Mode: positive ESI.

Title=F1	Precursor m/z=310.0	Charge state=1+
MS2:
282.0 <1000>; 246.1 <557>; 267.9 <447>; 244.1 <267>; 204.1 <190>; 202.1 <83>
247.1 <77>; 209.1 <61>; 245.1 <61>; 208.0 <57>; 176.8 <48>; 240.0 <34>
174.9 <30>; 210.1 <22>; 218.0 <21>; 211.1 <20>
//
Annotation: Reads as inorganic or metal-containing ion. This scan alone may not settle the call. Retention 347 s. Collision energy 35.

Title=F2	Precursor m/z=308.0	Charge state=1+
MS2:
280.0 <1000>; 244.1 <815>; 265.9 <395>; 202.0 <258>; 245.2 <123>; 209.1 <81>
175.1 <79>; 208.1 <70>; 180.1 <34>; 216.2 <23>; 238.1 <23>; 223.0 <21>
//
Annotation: Reads as inorganic or metal-containing ion. This scan alone may not settle the call. Retention 349 s. Collision energy 35.

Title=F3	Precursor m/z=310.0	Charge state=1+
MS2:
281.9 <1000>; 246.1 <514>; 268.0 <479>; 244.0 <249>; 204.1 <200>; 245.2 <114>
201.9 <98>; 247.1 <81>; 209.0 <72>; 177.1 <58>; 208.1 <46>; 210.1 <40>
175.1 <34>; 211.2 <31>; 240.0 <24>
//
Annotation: Reads as inorganic or metal-containing ion. This scan alone may not settle the call. Retention 349 s. Collision energy 35.

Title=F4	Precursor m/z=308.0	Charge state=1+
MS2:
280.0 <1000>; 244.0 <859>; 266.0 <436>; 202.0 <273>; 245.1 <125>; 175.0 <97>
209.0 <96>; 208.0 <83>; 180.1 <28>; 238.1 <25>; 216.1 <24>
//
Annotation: Reads as metal adduct ion. Retention 350 s. Collision energy 35.

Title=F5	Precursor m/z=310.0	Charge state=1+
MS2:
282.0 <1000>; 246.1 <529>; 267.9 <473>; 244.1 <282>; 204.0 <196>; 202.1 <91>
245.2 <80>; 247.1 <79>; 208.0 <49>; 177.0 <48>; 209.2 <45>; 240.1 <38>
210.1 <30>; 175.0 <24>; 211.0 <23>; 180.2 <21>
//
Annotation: Reads as inorganic or metal-containing ion. This scan alone may not settle the call. Retention 350 s. Collision energy 35.

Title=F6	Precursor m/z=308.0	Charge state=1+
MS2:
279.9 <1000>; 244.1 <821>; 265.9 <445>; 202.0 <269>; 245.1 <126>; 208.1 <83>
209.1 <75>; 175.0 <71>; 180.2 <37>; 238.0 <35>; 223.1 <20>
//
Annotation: Reads as inorganic or metal-containing ion. This scan alone may not settle the call. Retention 351 s. Collision energy 35.

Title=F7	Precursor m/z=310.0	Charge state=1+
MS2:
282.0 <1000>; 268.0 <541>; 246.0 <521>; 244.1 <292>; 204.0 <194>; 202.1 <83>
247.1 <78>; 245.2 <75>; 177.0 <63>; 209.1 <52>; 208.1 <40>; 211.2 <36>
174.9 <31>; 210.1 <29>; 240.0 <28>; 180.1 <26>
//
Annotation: Reads as inorganic or metal-containing ion. This scan alone may not settle the call. Retention 352 s. Collision energy 35.

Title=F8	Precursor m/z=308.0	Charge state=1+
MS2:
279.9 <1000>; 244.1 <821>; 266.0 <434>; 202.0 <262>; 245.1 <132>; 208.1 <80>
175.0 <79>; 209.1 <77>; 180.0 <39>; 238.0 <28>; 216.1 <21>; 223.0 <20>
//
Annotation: Reads as inorganic or metal-containing ion. This scan alone may not settle the call. Retention 354 s. Collision energy 35.

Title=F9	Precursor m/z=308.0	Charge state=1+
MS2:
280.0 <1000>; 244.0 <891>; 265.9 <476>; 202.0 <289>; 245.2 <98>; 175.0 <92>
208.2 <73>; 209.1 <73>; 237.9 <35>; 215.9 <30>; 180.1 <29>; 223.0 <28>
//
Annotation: Reads as inorganic or metal-containing ion. This scan alone may not settle the call. Retention 356 s. Collision energy 35.

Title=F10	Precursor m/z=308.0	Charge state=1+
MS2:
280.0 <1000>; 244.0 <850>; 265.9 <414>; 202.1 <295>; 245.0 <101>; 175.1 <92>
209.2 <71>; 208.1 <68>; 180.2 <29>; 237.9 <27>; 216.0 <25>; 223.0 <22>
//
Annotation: Reads as inorganic or metal-containing ion. This scan alone may not settle the call. Retention 357 s. Collision energy 35.

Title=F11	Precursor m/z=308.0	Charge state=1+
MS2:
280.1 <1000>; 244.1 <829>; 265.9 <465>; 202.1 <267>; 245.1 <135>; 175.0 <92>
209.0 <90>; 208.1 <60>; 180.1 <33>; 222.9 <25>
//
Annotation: Reads as inorganic or metal-containing ion. This scan alone may not settle the call. Retention 359 s. Collision energy 35.

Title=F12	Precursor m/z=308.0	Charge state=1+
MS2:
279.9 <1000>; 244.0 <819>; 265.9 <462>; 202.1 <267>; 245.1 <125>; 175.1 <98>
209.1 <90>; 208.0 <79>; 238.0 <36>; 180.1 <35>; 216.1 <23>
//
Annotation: Reads as inorganic or metal-containing ion. This scan alone may not settle the call. Retention 360 s. Collision energy 35.

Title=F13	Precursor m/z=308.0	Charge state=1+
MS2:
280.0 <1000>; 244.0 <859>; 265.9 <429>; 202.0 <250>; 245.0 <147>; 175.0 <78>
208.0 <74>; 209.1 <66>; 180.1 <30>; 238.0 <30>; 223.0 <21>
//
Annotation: Reads as inorganic or metal-containing ion. This scan alone may not settle the call. Retention 362 s. Collision energy 35.

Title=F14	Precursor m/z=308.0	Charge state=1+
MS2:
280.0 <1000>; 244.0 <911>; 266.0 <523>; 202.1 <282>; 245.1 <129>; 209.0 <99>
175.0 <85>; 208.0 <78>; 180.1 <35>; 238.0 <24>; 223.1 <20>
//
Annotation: Reads as inorganic or metal-containing ion. This scan alone may not settle the call. Retention 363 s. Collision energy 35.

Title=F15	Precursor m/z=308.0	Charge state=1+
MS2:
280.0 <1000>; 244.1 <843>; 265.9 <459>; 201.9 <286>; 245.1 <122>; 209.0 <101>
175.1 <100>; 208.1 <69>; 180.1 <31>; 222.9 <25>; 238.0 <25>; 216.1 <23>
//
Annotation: Reads as inorganic or metal-containing ion. This scan alone may not settle the call. Retention 364 s. Collision energy 35.

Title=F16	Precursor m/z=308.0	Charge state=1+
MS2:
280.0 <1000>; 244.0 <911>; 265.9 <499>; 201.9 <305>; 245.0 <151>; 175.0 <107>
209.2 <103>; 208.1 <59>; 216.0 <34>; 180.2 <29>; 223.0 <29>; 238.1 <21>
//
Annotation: Reads as inorganic or metal-containing ion. This scan alone may not settle the call. Retention 366 s. Collision energy 35.

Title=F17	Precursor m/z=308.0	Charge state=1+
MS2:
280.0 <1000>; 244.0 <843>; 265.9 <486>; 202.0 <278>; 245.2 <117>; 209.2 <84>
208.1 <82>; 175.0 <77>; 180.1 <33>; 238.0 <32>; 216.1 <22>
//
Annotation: Reads as inorganic or metal-containing ion. This scan alone may not settle the call. Retention 368 s. Collision energy 35.

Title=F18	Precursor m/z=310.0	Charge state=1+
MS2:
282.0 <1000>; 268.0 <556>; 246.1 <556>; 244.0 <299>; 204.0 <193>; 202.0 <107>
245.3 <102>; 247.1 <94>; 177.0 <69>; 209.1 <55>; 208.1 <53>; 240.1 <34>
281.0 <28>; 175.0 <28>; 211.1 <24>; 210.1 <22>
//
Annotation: Reads as inorganic or metal-containing ion. This scan alone may not settle the call. Retention 368 s. Collision energy 35.

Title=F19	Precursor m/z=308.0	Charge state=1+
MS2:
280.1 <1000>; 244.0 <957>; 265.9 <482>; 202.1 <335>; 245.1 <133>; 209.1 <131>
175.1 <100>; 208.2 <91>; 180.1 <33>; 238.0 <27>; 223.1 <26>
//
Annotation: Reads as inorganic or metal-containing ion. This scan alone may not settle the call. Retention 369 s. Collision energy 35.

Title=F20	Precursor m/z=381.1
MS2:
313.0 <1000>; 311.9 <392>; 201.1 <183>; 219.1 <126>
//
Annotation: Reads as inorganic or metal-containing ion. This scan alone may not settle the call. Retention 386 s. Collision energy 35.

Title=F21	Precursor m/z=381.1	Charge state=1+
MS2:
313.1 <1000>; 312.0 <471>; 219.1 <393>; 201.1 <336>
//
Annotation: Reads as inorganic or metal-containing ion. This scan alone may not settle the call. Retention 388 s. Collision energy 35.

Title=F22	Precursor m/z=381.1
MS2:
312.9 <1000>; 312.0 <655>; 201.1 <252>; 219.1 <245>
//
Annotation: Reads as inorganic or metal-containing ion. Retention 390 s. Collision energy 35.

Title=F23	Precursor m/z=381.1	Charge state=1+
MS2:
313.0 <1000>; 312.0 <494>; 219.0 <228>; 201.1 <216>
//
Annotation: Reads as inorganic or metal-containing ion. This scan alone may not settle the call. Retention 392 s. Collision energy 35.

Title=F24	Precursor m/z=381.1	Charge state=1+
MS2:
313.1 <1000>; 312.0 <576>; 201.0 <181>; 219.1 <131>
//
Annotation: Reads as inorganic or metal-containing ion. This scan alone may not settle the call. Retention 394 s. Collision energy 35.

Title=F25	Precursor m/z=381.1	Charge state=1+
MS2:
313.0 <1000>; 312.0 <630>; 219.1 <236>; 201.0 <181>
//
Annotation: Reads as inorganic or metal-containing ion. This scan alone may not settle the call. Retention 396 s. Collision energy 35.

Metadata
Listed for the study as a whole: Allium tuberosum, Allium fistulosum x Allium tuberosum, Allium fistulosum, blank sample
Mass spectrometer: LTQ-FT (Thermo Fisher Scientific)
Sample: organism: Allium tuberosum; cultivar: Kinumidori; tissue: leaf
Project: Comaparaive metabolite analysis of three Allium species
